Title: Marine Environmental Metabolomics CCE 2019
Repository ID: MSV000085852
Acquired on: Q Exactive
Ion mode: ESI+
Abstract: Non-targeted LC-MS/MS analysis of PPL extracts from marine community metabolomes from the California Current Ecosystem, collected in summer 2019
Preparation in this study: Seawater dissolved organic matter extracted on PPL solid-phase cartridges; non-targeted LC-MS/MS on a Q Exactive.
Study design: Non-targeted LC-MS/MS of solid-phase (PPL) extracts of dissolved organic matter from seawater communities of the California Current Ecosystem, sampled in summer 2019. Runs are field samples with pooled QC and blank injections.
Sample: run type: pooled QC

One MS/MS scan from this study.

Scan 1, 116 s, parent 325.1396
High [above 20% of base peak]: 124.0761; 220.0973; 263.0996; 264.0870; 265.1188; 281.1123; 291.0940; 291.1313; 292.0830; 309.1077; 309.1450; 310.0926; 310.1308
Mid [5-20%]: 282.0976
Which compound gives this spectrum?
Neutral losses: C2H4O2 to 265.1188. Composition C15H21N2O6+; not identified further. This scan alone may not settle the call.
